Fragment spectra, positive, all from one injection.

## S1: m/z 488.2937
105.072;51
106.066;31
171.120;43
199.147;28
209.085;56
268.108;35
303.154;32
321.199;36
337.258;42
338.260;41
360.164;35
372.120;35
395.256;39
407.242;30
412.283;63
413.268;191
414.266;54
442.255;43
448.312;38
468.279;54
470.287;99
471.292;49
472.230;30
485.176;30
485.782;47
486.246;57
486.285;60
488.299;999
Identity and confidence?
Assigned ions: 470.287 C26H41NNaO5+, 442.255 C24H37NNaO5+, 337.258 C17H37O6+, 303.154 C16H24NaO4+, 106.066 C7H8N+. [M+Na]+ of C26H43NO6; a weak lead is glycocholic acid, CC(CCC(=O)NCC(=O)O)C1CCC2C3C(O)CC4CC(O)CCC4(C)C3CC(O)C12C or something close to it. Class: Steroids and steroid derivatives. Observed at 239 s.

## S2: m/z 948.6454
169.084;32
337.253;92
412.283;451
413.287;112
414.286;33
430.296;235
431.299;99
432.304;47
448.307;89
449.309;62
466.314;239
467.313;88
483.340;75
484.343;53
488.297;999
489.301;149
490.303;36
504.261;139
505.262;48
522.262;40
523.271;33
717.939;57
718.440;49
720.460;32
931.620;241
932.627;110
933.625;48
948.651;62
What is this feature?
[2M+NH4]+ of C26H43NO6; a weak lead is glycocholic acid, CC(CCC(=O)NCC(=O)O)C1CCC2C3C(O)CC4CC(O)CCC4(C)C3CC(O)C12C or something close to it. Another ion of the same compound would help confirm this. Observed at 252 s.

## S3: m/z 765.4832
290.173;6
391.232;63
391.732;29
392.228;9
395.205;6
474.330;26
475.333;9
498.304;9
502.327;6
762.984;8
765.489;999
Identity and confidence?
Ion formula probably C40H66N6NaO7+. Another ion of the same compound would help confirm this. Observed at 288 s.

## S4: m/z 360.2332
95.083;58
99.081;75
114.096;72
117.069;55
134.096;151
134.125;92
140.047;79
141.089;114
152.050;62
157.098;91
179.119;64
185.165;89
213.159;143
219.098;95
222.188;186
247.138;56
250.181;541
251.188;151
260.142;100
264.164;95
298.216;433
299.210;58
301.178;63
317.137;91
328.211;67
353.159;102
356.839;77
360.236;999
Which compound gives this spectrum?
Ion formula probably C22H34NOS+. This scan alone may not settle the call. Observed at 343 s.

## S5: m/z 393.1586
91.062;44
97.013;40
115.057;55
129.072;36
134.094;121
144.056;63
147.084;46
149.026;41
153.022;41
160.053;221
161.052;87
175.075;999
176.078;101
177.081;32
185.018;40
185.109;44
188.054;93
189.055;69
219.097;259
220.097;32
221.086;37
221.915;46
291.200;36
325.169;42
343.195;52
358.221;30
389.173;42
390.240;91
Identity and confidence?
Peaks explained: 219.097 C12H15N2S+, 175.075 C11H11O2+, 147.084 C7H15OS+, 115.057 C6H11S+. Ion formula probably C23H25N2O2S+. Observed at 361 s.

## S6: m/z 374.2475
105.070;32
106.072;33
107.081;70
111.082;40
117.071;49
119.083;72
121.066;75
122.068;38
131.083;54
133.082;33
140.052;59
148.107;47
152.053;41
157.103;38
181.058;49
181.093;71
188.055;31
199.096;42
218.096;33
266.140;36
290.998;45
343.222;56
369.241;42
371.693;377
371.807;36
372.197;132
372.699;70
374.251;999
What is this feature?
Ion formula probably C23H36NOS+. This scan alone may not settle the call. Observed at 376 s.

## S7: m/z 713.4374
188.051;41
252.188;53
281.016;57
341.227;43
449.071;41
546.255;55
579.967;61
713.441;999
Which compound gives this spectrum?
Ion formula probably C36H66NaO12+. Another ion of the same compound would help confirm this. Observed at 404 s.

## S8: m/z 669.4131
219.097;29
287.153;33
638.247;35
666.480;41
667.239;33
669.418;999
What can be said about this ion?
Ion formula probably C34H62NaO11+. Another ion of the same compound would help confirm this. Observed at 406 s.

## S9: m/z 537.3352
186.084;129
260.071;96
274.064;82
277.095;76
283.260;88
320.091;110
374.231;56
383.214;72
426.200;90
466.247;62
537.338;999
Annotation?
Ion formula probably C28H50NaO8+. This scan alone may not settle the call. Observed at 406 s.

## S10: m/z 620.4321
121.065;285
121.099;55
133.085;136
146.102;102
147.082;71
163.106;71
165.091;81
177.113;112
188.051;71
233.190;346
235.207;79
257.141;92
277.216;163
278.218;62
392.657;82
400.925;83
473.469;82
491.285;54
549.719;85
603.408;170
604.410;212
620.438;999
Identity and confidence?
Ion formula probably C32H62NO10+. This scan alone may not settle the call. Observed at 408 s.

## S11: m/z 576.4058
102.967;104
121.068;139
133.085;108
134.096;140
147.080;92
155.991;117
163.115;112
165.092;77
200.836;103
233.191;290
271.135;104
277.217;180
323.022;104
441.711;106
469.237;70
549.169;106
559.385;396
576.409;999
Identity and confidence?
Ion formula probably C30H58NO9+. This scan alone may not settle the call. Observed at 411 s.

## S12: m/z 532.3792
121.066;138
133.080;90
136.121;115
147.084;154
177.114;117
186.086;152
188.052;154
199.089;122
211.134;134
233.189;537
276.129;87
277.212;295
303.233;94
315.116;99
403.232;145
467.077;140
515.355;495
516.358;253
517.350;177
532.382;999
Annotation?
Ion formula probably C28H54NO8+. This scan alone may not settle the call. Observed at 413 s.

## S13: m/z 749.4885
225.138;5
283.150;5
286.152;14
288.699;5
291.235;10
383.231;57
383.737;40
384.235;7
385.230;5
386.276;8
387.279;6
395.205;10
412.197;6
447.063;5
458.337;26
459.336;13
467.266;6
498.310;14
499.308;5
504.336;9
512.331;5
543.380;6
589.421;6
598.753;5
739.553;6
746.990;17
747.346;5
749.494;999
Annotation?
Ion C40H66N6NaO6+, likely [M+Na]+ of C40H66N6O6; structure open. Class: Carboxylic acids and derivatives. Another ion of the same compound would help confirm this. Observed at 438 s.

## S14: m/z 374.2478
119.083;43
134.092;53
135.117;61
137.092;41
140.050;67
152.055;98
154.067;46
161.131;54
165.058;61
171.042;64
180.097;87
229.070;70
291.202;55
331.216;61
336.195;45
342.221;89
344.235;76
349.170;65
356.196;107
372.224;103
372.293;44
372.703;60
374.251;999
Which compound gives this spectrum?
Peaks explained: 342.221 C22H32NS+, 140.050 C10H6N+, 135.117 C10H15+. Ion formula probably C23H36NOS+. Observed at 450 s.

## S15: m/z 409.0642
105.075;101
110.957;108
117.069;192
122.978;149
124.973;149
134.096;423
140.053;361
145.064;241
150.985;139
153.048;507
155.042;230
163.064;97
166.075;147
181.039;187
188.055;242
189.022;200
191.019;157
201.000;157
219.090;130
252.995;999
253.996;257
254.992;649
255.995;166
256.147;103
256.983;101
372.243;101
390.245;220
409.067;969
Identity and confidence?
Fragments: 155.042 C4H12ClN2S+, 145.064 C10H9O+, 140.053 C7H10NS+, 117.069 C9H9+. Ion C17H24Cl3N2OS+, likely [M+H]+ of C17H23Cl3N2OS; structure open. Observed at 454 s.
Ranked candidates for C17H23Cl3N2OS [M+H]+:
Herbamide B, CC(=CC=CCC(C)C(Cl)(Cl)Cl)C(=O)NC(c1nccs1)C(C)C (20%)
other (80%)

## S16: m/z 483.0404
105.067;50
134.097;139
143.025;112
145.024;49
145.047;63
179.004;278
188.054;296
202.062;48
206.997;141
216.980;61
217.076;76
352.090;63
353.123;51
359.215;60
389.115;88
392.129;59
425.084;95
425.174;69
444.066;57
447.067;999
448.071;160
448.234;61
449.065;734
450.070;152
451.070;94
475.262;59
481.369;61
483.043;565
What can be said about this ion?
Fragments: 447.067 C20H22Cl2N2NaO2S+, 425.084 C20H23Cl2N2O2S+. Tentatively Barbamide, COC(=CC(=O)N(C)C(Cc1ccccc1)c1nccs1)CC(C)C(Cl)(Cl)Cl (C20H23Cl3N2O2S, [M+Na]+). Observed at 455 s.
Ranked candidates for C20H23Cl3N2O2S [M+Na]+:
Barbamide, COC(=CC(=O)N(C)C(Cc1ccccc1)c1nccs1)CC(C)C(Cl)(Cl)Cl (60%)
other (40%)

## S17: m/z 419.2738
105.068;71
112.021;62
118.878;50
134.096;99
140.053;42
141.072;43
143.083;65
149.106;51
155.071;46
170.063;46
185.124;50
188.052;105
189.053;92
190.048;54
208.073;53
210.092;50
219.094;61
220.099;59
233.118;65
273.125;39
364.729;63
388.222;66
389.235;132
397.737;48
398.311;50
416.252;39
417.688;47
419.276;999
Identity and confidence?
Ion formula probably C23H40NaO5+. Another ion of the same compound would help confirm this. Observed at 461 s.

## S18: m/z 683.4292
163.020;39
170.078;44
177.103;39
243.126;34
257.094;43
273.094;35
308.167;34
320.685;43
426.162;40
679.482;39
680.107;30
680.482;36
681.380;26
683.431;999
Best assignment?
Ion formula probably C35H64NaO11+. Another ion of the same compound would help confirm this. Observed at 462 s.

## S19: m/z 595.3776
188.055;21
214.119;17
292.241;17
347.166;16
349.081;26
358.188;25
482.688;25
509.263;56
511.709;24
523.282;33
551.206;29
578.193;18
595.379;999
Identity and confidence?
Ion formula probably C31H56NaO9+. Another ion of the same compound would help confirm this. Observed at 464 s.

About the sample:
Organism or sample type: Cyanobacteria
Acquired on: maXis
Preparation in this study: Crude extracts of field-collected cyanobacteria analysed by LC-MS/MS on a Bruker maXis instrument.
Study design: A crude extract library of field-collected marine cyanobacteria from Panama and the Red Sea, profiled by LC-MS/MS for natural product discovery. Each run is a different field collection, with no designed comparison between groups.
Method: maXis LC-MS/MS
Material: field-collected marine cyanobacteria crude extract
Data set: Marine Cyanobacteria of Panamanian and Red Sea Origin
Tags: cyanobacteria
Accession: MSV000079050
